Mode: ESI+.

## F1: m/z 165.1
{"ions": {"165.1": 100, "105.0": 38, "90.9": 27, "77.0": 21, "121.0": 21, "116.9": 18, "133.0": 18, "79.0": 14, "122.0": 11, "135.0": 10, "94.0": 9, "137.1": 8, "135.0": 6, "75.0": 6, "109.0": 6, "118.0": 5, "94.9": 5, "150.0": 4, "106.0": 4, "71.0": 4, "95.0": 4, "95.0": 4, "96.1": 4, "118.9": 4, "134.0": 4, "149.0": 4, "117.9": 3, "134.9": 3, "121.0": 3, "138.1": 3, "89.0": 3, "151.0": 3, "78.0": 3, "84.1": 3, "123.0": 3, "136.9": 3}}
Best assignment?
Best ion formula, uncertain: C9H9O3+. May be an in-source fragment. RT = 2.1 min

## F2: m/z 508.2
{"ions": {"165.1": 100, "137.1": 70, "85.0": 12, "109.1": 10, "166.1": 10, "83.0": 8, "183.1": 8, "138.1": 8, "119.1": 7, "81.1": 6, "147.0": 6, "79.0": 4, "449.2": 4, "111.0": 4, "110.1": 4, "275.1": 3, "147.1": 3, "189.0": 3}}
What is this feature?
[M+NH4]+ of C21H30O13; probably Teucardoside, CC1=CC(=O)C2(OC3OC(C)C(O)C(O)C3O)C=COC(OC3OC(CO)C(O)C(O)C3O)C12 or a near isomer. Likely class: Prenol lipids. RT = 1.9 min.
Chance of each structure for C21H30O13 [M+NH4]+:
0.73 Teucardoside, CC1=CC(=O)C2(OC3OC(C)C(O)C(O)C3O)C=COC(OC3OC(CO)C(O)C(O)C3O)C12
0.27 not listed

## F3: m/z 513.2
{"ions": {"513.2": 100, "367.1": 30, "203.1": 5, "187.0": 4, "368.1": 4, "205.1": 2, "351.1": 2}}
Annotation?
Tentatively Teucardoside, CC1=CC(=O)C2(OC3OC(C)C(O)C(O)C3O)C=COC(OC3OC(CO)C(O)C(O)C3O)C12 or a related isomer (C21H30O13, [M+Na]+). RT = 1.9 min.
Chance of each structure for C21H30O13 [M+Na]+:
0.36 Teucardoside, CC1=CC(=O)C2(OC3OC(C)C(O)C(O)C3O)C=COC(OC3OC(CO)C(O)C(O)C3O)C12
0.64 not listed

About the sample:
Acquired on: Maxis II HD Bruker q-TOF
This injection: run type: standard
Dataset: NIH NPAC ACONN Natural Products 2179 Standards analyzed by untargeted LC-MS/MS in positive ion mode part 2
